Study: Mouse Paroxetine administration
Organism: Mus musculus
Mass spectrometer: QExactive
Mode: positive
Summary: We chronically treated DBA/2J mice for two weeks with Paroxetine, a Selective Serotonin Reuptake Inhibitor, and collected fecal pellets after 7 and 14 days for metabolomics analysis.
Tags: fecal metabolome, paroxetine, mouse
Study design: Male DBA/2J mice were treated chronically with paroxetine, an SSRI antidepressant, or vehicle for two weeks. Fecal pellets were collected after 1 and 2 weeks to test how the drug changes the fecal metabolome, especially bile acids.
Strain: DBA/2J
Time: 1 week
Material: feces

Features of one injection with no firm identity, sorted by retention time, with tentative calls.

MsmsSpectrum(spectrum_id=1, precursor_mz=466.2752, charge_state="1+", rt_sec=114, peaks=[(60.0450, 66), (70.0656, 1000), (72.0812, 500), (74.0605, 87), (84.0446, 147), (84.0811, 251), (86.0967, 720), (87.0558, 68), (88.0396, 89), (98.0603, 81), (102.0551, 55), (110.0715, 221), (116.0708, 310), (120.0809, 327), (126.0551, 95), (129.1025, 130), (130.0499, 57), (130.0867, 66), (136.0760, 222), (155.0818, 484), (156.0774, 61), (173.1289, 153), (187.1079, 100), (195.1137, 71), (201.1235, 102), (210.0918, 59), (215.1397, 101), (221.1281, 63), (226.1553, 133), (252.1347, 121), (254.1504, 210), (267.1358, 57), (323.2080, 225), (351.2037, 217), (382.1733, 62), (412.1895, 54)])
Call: Fragments with one fitting formula: 130.0867 C6H12NO2+, 130.0499 C5H8NO3+, 116.0708 C5H10NO2+, 102.0551 C4H8NO2+, 88.0396 C3H6NO2+, 87.0558 C3H7N2O+, 86.0967 C5H12N+, 84.0811 C5H10N+, 84.0446 C4H6NO+, 74.0605 C3H8NO+, 72.0812 C4H10N+, 70.0656 C4H8N+, 60.0450 C2H6NO+. Formula: undetermined. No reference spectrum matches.

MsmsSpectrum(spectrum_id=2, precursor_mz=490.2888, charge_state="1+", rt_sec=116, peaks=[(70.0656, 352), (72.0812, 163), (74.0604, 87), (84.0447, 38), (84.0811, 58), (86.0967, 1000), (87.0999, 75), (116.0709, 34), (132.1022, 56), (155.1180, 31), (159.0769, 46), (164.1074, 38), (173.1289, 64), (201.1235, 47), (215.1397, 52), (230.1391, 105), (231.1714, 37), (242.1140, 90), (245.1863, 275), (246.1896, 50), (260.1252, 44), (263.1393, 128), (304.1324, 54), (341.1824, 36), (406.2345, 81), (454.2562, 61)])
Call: Fragments with one fitting formula: 86.0967 C5H12N+, 84.0811 C5H10N+, 74.0604 C3H8NO+, 72.0812 C4H10N+, 70.0656 C4H8N+. Formula: undetermined. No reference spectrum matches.

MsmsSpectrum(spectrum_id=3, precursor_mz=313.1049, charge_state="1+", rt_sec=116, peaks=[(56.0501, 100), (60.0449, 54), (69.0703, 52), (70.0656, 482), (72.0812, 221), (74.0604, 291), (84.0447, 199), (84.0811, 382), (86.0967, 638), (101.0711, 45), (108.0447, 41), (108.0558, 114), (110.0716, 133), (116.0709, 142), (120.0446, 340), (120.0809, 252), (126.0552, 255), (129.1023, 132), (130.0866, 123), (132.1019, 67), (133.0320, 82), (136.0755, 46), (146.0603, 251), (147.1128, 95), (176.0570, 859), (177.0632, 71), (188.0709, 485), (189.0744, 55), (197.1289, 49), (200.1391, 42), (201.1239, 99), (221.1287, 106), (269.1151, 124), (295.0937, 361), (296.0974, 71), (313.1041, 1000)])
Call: [M+H]+ of C14H12N6O3, probably Pteroic acid, Nc1nc(O)c2nc(CNc3ccc(C(=O)O)cc3)cnc2n1. Estimated probability 0.85.
Candidates for C14H12N6O3 [M+H]+, with the chance of each: Pteroic acid, Nc1nc(O)c2nc(CNc3ccc(C(=O)O)cc3)cnc2n1 85%; something else 15%
Assigned peaks: 56.0501: C3H6N+; 60.0449: C2H6NO+; 70.0656: C4H8N+; 84.0447: C4H6NO+; 108.0447: C6H6NO+; 108.0558: C5H6N3+; 110.0716: C5H8N3+; 120.0446: C7H6NO+ (C7H7N5O2 lost); 126.0552: C6H8NO2+ (C8H5N5O lost); 136.0755: C8H10NO+ (C6H3N5O2 lost); 146.0603: C9H8NO+ (C5H5N5O2 lost); 176.0570: C7H6N5O+ from *Cc1cnc2nc(N)nc(O)c2n1; 188.0709: C11H10NO2+ (C3H3N5O lost); 269.1151: C13H13N6O+ (CO2 lost); 295.0937: C14H11N6O2+ (H2O lost); 313.1041: C14H13N6O3+ precursor

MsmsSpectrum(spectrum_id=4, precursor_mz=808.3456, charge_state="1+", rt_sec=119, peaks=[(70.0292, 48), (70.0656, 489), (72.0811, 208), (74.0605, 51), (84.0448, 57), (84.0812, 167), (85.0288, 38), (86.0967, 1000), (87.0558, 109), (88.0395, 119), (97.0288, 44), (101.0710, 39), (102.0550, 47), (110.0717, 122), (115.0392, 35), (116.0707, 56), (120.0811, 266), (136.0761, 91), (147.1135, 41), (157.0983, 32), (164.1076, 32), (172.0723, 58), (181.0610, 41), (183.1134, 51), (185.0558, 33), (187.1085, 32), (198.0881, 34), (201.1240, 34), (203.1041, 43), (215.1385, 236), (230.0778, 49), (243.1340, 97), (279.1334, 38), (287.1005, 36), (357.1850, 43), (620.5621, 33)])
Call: Fragments with one fitting formula: 136.0761 C8H10NO+, 116.0707 C5H10NO2+, 88.0395 C3H6NO2+, 87.0558 C3H7N2O+, 86.0967 C5H12N+, 84.0812 C5H10N+, 84.0448 C4H6NO+, 74.0605 C3H8NO+, 72.0811 C4H10N+, 70.0656 C4H8N+. Formula: undetermined. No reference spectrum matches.

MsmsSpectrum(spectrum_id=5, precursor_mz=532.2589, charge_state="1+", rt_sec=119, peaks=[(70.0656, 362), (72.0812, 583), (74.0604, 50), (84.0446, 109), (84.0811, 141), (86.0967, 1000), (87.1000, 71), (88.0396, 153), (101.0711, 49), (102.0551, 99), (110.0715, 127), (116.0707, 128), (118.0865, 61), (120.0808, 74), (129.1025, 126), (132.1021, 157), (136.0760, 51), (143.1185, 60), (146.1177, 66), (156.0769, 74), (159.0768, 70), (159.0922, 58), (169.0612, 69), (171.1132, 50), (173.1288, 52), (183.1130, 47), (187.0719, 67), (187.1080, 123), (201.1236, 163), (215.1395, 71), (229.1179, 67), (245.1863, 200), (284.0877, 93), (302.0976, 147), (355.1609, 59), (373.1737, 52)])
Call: Fragments with one fitting formula: 159.0922 C10H11N2+, 143.1185 C7H15N2O+, 136.0760 C8H10NO+, 118.0865 C5H12NO2+, 116.0707 C5H10NO2+, 102.0551 C4H8NO2+, 88.0396 C3H6NO2+, 86.0967 C5H12N+, 84.0811 C5H10N+, 84.0446 C4H6NO+, 72.0812 C4H10N+, 70.0656 C4H8N+. Formula: undetermined. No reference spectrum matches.

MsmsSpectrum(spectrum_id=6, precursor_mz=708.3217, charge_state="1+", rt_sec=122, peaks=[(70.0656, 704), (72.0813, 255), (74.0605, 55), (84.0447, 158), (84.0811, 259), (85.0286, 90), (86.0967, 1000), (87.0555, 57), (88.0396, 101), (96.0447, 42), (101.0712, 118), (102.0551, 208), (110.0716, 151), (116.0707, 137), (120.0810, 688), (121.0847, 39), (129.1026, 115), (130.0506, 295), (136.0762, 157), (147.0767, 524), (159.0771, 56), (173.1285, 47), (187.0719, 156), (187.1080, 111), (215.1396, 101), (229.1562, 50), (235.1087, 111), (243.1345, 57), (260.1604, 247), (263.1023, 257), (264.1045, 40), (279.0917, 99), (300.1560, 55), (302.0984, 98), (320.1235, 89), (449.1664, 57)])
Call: Ion C31H46N7O12+, likely [M+H]+ of C31H45N7O12; structure open. Estimated probability 0.86.
Assigned peaks: 70.0656: C4H8N+; 72.0813: C4H10N+; 74.0605: C3H8NO+; 84.0447: C4H6NO+; 84.0811: C5H10N+; 85.0286: C4H5O2+; 86.0967: C5H12N+; 87.0555: C3H7N2O+; 88.0396: C3H6NO2+; 96.0447: C5H6NO+; 101.0712: C4H9N2O+; 102.0551: C4H8NO2+; 110.0716: C5H8N3+; 116.0707: C5H10NO2+; 129.1026: C6H13N2O+; 130.0506: C5H8NO3+; 136.0762: C8H10NO+; 147.0767: C5H11N2O3+; 159.0771: C6H11N2O3+; 173.1285: C8H17N2O2+; 187.1080: C8H15N2O3+; 215.1396: C10H19N2O3+; 229.1562: C11H21N2O3+; 235.1087: C12H15N2O3+; 260.1604: C11H22N3O4+; 263.1023: C13H15N2O4+; 279.0917: C20H11N2+; 320.1235: C15H18N3O5+

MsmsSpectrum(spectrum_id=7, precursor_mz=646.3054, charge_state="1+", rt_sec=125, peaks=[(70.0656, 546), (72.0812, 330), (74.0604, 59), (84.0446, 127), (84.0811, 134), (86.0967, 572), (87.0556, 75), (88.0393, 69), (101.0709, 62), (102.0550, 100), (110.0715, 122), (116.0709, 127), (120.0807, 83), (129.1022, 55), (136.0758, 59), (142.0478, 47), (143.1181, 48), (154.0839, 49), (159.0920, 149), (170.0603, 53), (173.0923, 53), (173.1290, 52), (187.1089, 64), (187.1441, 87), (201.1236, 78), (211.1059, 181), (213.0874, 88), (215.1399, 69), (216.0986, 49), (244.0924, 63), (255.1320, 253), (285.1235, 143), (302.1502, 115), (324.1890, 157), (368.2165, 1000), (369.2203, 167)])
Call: Ion C26H44N7O12+, likely [M+H]+ of C26H43N7O12; structure open. This scan alone may not settle the call. Estimated probability 0.89.
Assigned peaks: 70.0656: C4H8N+; 72.0812: C4H10N+; 74.0604: C3H8NO+; 84.0446: C4H6NO+; 84.0811: C5H10N+; 86.0967: C5H12N+; 87.0556: C3H7N2O+; 88.0393: C3H6NO2+; 101.0709: C4H9N2O+; 102.0550: C4H8NO2+; 110.0715: C5H8N3+; 116.0709: C5H10NO2+; 129.1022: C6H13N2O+; 136.0758: C8H10NO+; 143.1181: C7H15N2O+; 159.0920: C10H11N2+; 170.0603: C11H8NO+; 173.0923: C7H13N2O3+; 173.1290: C8H17N2O2+; 187.1089: C8H15N2O3+; 187.1441: C9H19N2O2+; 201.1236: C9H17N2O3+; 215.1399: C10H19N2O3+; 244.0924: C9H14N3O5+; 285.1235: C16H17N2O3+; 302.1502: C16H20N3O3+; 324.1890: C11H26N5O6+

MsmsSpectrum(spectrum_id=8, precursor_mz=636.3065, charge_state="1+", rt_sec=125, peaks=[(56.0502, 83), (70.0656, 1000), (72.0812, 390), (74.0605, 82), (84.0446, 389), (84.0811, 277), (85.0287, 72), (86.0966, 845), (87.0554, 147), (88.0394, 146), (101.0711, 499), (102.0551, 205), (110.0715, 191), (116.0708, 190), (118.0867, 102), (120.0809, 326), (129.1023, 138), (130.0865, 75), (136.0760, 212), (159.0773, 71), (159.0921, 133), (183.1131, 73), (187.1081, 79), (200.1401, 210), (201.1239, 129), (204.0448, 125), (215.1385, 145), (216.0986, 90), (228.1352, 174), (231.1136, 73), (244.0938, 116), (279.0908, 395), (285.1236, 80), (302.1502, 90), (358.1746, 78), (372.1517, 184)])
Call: Fragments with one fitting formula: 159.0921 C10H11N2+, 118.0867 C5H12NO2+, 116.0708 C5H10NO2+, 102.0551 C4H8NO2+, 101.0711 C4H9N2O+, 88.0394 C3H6NO2+, 87.0554 C3H7N2O+, 86.0966 C5H12N+, 85.0287 C4H5O2+, 84.0811 C5H10N+, 84.0446 C4H6NO+, 74.0605 C3H8NO+, 72.0812 C4H10N+, 70.0656 C4H8N+, 56.0502 C3H6N+. Formula: undetermined. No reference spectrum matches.

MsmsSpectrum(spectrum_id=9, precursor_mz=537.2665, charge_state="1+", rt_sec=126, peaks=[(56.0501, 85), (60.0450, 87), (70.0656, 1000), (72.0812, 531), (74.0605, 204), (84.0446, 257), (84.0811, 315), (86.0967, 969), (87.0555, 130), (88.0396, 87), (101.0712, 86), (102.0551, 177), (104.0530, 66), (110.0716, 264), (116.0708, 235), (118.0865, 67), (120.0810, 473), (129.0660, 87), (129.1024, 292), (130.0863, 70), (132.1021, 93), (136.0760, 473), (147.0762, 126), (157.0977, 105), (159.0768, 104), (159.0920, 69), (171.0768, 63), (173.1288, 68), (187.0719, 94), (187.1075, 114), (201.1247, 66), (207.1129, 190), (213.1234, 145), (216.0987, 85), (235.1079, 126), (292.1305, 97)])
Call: Fragments with one fitting formula: 159.0920 C10H11N2+, 147.0762 C5H11N2O3+, 129.0660 C5H9N2O2+, 118.0865 C5H12NO2+, 116.0708 C5H10NO2+, 102.0551 C4H8NO2+, 101.0712 C4H9N2O+, 88.0396 C3H6NO2+, 87.0555 C3H7N2O+, 86.0967 C5H12N+, 84.0811 C5H10N+, 84.0446 C4H6NO+, 74.0605 C3H8NO+, 72.0812 C4H10N+, 70.0656 C4H8N+, 60.0450 C2H6NO+, 56.0501 C3H6N+. Tentative formulas, best first: C23H41N2O12+ (score 0.20, explains 95%). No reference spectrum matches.

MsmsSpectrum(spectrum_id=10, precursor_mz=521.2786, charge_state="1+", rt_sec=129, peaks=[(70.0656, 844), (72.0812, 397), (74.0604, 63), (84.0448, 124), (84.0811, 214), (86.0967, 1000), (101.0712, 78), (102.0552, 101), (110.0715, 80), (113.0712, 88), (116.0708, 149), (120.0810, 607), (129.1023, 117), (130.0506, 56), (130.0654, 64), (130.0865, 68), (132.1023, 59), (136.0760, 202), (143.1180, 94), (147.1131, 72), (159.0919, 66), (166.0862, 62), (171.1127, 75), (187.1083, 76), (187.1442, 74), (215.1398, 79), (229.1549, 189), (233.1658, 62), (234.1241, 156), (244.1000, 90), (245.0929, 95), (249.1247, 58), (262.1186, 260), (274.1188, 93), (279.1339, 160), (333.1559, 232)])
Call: Fragments with one fitting formula: 159.0919 C10H11N2+, 147.1131 C6H15N2O2+, 132.1023 C6H14NO2+, 130.0654 C9H8N+, 130.0506 C5H8NO3+, 116.0708 C5H10NO2+, 113.0712 C5H9N2O+, 102.0552 C4H8NO2+, 101.0712 C4H9N2O+, 86.0967 C5H12N+, 84.0811 C5H10N+, 84.0448 C4H6NO+, 74.0604 C3H8NO+, 72.0812 C4H10N+, 70.0656 C4H8N+. Formula: undetermined. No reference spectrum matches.

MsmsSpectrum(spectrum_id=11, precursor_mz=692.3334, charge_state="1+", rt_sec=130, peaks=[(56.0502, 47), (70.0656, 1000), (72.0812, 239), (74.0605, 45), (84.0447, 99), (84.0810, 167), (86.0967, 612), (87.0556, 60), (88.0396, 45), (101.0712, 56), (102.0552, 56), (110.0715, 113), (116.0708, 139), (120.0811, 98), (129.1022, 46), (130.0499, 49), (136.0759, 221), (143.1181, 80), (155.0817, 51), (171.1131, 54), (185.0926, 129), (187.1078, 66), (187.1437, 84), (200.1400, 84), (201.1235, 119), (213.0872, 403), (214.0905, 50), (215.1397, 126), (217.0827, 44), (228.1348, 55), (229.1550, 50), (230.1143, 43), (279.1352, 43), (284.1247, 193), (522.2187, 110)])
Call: Fragments with one fitting formula: 116.0708 C5H10NO2+, 102.0552 C4H8NO2+, 101.0712 C4H9N2O+, 87.0556 C3H7N2O+, 86.0967 C5H12N+, 84.0810 C5H10N+, 84.0447 C4H6NO+, 72.0812 C4H10N+, 70.0656 C4H8N+. Formula: undetermined. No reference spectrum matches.

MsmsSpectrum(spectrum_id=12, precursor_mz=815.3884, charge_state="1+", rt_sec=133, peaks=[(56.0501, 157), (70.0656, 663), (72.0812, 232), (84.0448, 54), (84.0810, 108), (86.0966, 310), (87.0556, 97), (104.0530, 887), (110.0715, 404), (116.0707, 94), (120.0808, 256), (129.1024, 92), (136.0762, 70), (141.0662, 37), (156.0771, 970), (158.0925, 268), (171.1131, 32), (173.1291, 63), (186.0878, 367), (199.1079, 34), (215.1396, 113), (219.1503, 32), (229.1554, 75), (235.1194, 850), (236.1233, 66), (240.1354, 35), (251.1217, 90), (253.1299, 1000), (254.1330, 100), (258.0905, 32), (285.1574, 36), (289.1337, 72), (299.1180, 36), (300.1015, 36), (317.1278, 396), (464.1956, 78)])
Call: Fragments with one fitting formula: 136.0762 C8H10NO+, 116.0707 C5H10NO2+, 87.0556 C3H7N2O+, 86.0966 C5H12N+, 84.0810 C5H10N+, 84.0448 C4H6NO+, 72.0812 C4H10N+, 70.0656 C4H8N+, 56.0501 C3H6N+. Formula: undetermined. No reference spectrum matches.

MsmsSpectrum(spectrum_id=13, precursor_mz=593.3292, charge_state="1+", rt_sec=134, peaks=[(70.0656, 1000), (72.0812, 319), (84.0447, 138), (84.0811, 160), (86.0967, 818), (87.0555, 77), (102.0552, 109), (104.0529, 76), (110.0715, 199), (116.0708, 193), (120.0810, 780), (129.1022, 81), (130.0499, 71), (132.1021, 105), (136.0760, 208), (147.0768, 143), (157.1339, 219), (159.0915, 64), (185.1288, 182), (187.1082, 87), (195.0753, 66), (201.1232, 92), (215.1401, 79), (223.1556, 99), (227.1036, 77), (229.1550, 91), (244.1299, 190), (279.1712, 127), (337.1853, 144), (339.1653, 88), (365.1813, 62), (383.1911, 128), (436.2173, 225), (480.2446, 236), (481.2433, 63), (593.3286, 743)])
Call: Ion C26H46N6NaO8+, likely [M+Na]+ of C26H46N6O8; structure open. Another ion of the same compound would help confirm this. Estimated probability 0.71.
Assigned peaks: 70.0656: C4H8N+; 72.0812: C4H10N+; 84.0447: C4H6NO+; 84.0811: C5H10N+; 86.0967: C5H12N+; 87.0555: C3H7N2O+; 102.0552: C4H8NO2+; 110.0715: C5H8N3+; 116.0708: C5H10NO2+; 129.1022: C6H13N2O+; 130.0499: C5H8NO3+; 132.1021: C6H14NO2+; 136.0760: C8H10NO+; 147.0768: C5H11N2O3+; 157.1339: C8H17N2O+; 159.0915: C10H11N2+; 185.1288: C9H17N2O2+; 187.1082: C8H15N2O3+; 201.1232: C9H17N2O3+; 229.1550: C11H21N2O3+; 593.3286: C26H46N6NaO8+ precursor

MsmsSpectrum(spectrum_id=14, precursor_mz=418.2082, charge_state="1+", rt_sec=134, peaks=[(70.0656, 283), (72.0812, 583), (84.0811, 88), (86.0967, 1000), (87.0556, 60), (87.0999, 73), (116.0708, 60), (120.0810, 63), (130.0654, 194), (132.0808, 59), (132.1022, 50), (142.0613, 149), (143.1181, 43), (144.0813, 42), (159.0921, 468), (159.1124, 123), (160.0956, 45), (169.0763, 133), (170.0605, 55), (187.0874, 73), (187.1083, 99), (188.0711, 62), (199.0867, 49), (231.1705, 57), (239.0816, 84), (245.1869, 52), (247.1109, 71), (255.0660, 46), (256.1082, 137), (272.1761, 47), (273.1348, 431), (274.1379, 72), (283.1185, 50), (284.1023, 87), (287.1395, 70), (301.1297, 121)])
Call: [M+H]+ of C20H27N5O5; probably CC(C)C(NC(=O)C(Cc1c[nH]c2ccccc12)NC(=O)C(N)CC(N)=O)C(=O)O or a near isomer. Estimated probability 0.73.
Candidates for C20H27N5O5 [M+H]+, with the chance of each: CC(C)C(NC(=O)C(Cc1c[nH]c2ccccc12)NC(=O)C(N)CC(N)=O)C(=O)O 73%; something else 27%
Assigned peaks: 70.0656: C4H8N+; 72.0812: C4H10N+; 84.0811: C5H10N+; 86.0967: C5H12N+; 87.0556: C3H7N2O+; 116.0708: C5H10NO2+; 130.0654: C9H8N+; 132.0808: C9H10N+; 132.1022: C6H14NO2+; 142.0613: C5H8N3O2+; 143.1181: C7H15N2O+; 144.0813: C10H10N+; 159.0921: C10H11N2+; 159.1124: C7H15N2O2+; 169.0763: C11H9N2+; 170.0605: C11H8NO+; 187.0874: C11H11N2O+; 187.1083: C8H15N2O3+; 188.0711: C11H10NO2+; 199.0867: C12H11N2O+; 231.1705: C11H23N2O3+ (C9H5N3O2 lost); 239.0816: C14H11N2O2+ (C6H17N3O3 lost); 255.0660: C15H11O4+ (C5H17N5O lost); 256.1082: C14H14N3O2+ (C6H14N2O3 lost); 272.1761: C16H22N3O+ (C4H6N2O4 lost); 273.1348: C14H17N4O2+ (C6H11NO3 lost); 283.1185: C15H15N4O2+ (C5H13NO3 lost); 284.1023: C15H14N3O3+ (C5H14N2O2 lost); 287.1395: C16H19N2O3+ (C4H9N3O2 lost); 301.1297: C15H17N4O3+ (C5H11NO2 lost)

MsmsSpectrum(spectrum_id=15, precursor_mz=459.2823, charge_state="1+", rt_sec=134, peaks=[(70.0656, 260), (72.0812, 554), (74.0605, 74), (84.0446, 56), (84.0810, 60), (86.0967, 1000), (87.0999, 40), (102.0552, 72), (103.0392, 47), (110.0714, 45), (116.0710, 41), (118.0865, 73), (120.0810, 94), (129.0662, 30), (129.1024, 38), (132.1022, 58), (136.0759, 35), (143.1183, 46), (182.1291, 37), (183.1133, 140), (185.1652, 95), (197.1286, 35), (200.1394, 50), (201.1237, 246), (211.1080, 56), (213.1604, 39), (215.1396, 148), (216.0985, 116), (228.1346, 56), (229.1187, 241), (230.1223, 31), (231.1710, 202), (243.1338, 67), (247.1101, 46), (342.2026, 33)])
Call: Tentative composition C21H39N4O7+. Estimated probability 0.70.
Assigned peaks: 70.0656: C4H8N+; 72.0812: C4H10N+; 74.0605: C3H8NO+; 84.0446: C4H6NO+; 84.0810: C5H10N+; 86.0967: C5H12N+; 102.0552: C4H8NO2+; 103.0392: C4H7O3+; 110.0714: C5H8N3+; 116.0710: C5H10NO2+; 118.0865: C5H12NO2+; 132.1022: C6H14NO2+; 143.1183: C7H15N2O+; 183.1133: C9H15N2O2+; 185.1652: C10H21N2O+; 200.1394: C9H18N3O2+; 201.1237: C9H17N2O3+; 211.1080: C10H15N2O3+; 215.1396: C10H19N2O3+; 216.0985: C8H14N3O4+; 228.1346: C10H18N3O3+; 229.1187: C10H17N2O4+; 231.1710: C11H23N2O3+; 243.1338: C11H19N2O4+

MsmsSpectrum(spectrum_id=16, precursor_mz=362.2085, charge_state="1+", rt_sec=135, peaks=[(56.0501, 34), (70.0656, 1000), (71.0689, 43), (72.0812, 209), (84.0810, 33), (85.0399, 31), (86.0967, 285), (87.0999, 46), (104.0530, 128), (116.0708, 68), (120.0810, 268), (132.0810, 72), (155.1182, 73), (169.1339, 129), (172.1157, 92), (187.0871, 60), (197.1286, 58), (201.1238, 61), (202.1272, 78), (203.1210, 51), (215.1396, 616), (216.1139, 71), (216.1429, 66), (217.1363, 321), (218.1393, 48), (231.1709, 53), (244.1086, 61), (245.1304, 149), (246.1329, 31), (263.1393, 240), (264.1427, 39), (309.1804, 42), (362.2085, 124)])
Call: Ion C19H28N3O4+, likely [M+H]+ of C19H27N3O4; structure open. Estimated probability 0.79.
Candidates for C19H27N3O4 [M+H]+, with the chance of each: Pro-Phe-Val, CC(C)C(NC(=O)C(Cc1ccccc1)NC(=O)C1CCCN1)C(=O)O 9%; Phe-Pro-Val, CC(C)C(NC(=O)C1CCCN1C(=O)C(N)Cc1ccccc1)C(=O)O 3%; something else 88%
Assigned peaks: 70.0656: C4H8N+; 72.0812: C4H10N+; 86.0967: C5H12N+; 116.0708: C5H10NO2+; 132.0810: C9H10N+; 155.1182: C8H15N2O+; 169.1339: C9H17N2O+ (C10H11NO3 lost); 187.0871: C11H11N2O+ (C8H17NO3 lost); 197.1286: C10H17N2O2+ (C9H11NO2 lost); 201.1238: C9H17N2O3+ (C10H11NO lost); 215.1396: C10H19N2O3+ (C9H9NO lost); 216.1139: C12H14N3O+ (C7H14O3 lost); 231.1709: C11H23N2O3+ (C8H5NO lost); 244.1086: C13H14N3O2+ (C6H14O2 lost); 263.1393: C14H19N2O3+ (C5H9NO lost); 309.1804: C16H25N2O4+ (C3H3N lost); 362.2085: C19H28N3O4+ precursor
